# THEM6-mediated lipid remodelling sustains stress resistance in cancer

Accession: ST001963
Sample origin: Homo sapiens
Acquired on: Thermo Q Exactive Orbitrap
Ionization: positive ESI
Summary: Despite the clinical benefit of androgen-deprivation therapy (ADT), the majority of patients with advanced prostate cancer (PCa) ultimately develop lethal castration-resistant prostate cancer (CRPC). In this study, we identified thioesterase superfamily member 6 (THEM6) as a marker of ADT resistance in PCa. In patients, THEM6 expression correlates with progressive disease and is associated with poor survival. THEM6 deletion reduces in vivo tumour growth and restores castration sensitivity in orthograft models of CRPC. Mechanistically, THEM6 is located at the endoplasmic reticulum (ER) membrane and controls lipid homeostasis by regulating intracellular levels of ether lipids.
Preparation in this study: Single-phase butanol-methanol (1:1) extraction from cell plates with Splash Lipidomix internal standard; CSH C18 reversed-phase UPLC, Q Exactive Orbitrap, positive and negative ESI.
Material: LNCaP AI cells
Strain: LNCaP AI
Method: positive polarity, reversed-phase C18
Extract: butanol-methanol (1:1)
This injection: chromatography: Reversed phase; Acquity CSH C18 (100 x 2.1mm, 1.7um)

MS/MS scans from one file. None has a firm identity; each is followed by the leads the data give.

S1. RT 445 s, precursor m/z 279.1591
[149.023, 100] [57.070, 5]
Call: [M+H]+ of C16H22O4; best candidate, uncertain: MEHP, CCCCC(CC)COC(=O)c1ccccc1C(=O)O. Likely class: Benzene and substituted derivatives. (p = 0.65).
Peaks: 149.023 = C8H5O3+; 57.070 = C4H9+
Ranked candidates for C16H22O4 [M+H]+: MEHP, CCCCC(CC)COC(=O)c1ccccc1C(=O)O 65%; Octyl hydrogen phthalate, CCCCCCCCOC(=O)c1ccccc1C(=O)O 4%; something else 31%

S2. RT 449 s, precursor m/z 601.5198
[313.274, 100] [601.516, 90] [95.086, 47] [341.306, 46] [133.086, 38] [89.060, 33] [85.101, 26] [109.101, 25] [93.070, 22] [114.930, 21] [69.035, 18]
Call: Tentative composition C39H69O4+.
Peaks: 601.516 = C39H69O4+ precursor; 341.306 = C21H41O3+; 313.274 = C19H37O3+; 109.101 = C8H13+; 95.086 = C7H11+; 93.070 = C7H9+; 85.101 = C6H13+

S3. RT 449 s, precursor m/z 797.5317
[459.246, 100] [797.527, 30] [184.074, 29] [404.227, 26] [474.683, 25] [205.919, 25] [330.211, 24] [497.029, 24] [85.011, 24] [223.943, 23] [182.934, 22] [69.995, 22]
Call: Tentative composition C42H79NaO10P+.

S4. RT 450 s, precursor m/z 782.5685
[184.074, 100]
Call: Probably PC 36:4, C44H80NO8P, as [M+H]+. (p = 0.74).
Peaks: 184.074 = C5H15NO4P+

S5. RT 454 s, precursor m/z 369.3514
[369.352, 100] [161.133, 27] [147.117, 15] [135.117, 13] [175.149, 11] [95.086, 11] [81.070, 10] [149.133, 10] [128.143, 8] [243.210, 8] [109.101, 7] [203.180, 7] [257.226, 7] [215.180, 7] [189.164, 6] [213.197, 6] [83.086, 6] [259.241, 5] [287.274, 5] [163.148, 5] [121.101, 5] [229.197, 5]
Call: [M+H-H2O]+ of C27H46O; best candidate, uncertain: Cholesterol, CC(C)CCCC(C)C1CCC2C3CC=C4CC(O)CCC4(C)C3CCC12C. Likely class: Steroids and steroid derivatives. (p = 0.60).
Peaks: 369.352 = C27H45+ precursor; 287.274 = C21H35+ (C6H10 lost); 259.241 = C19H31+; 257.226 = C19H29+; 243.210 = C18H27+; 215.180 = C16H23+; 203.180 = C15H23+; 189.164 = C14H21+; 175.149 = C13H19+; 163.148 = C12H19+; 161.133 = C12H17+; 149.133 = C11H17+; 147.117 = C11H15+; 135.117 = C10H15+; 121.101 = C9H13+; 109.101 = C8H13+; 95.086 = C7H11+; 83.086 = C6H11+; 81.070 = C6H9+
Ranked candidates for C27H46O [M+H-H2O]+: Cholesterol, CC(C)CCCC(C)C1CCC2C3CC=C4CC(O)CCC4(C)C3CCC12C 60%; something else 40%

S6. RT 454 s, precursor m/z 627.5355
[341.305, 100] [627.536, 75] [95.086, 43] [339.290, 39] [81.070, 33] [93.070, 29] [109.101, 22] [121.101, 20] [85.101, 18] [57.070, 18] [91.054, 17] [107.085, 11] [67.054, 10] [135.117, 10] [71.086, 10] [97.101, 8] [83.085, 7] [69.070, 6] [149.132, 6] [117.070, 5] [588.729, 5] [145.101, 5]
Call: Likely formula C41H72O5 ([M+H-H2O]+, ion C41H71O4+). (p = 0.79).
Peaks: 627.536 = C41H71O4+ precursor; 341.305 = C21H41O3+; 339.290 = C21H39O3+; 149.132 = C11H17+; 145.101 = C11H13+; 135.117 = C10H15+; 121.101 = C9H13+; 117.070 = C9H9+; 109.101 = C8H13+; 107.085 = C8H11+; 97.101 = C7H13+; 95.086 = C7H11+; 93.070 = C7H9+; 91.054 = C7H7+; 85.101 = C6H13+; 83.085 = C6H11+; 81.070 = C6H9+; 71.086 = C5H11+; 69.070 = C5H9+; 67.054 = C5H7+; 57.070 = C4H9+

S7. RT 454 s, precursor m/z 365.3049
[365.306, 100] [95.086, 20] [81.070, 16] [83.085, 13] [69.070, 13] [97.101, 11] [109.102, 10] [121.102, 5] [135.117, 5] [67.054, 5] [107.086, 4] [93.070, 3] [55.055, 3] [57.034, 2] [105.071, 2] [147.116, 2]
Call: Tentative composition C23H41O3+. Possibly formed in the source. (p = 0.74).
Peaks: 365.306 = C23H41O3+ precursor; 135.117 = C10H15+; 121.102 = C9H13+; 109.102 = C8H13+; 107.086 = C8H11+; 105.071 = C8H9+; 97.101 = C7H13+; 95.086 = C7H11+; 93.070 = C7H9+; 83.085 = C6H11+; 81.070 = C6H9+; 69.070 = C5H9+; 67.054 = C5H7+; 57.034 = C3H5O+; 55.055 = C4H7+

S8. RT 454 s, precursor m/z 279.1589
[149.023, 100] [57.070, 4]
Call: [M+H]+ of C16H22O4; best candidate, uncertain: MEHP, CCCCC(CC)COC(=O)c1ccccc1C(=O)O. Likely class: Benzene and substituted derivatives. (p = 0.65).
Peaks: 149.023 = C8H5O3+; 57.070 = C4H9+
Ranked candidates for C16H22O4 [M+H]+: MEHP, CCCCC(CC)COC(=O)c1ccccc1C(=O)O 65%; Octyl hydrogen phthalate, CCCCCCCCOC(=O)c1ccccc1C(=O)O 4%; something else 31%
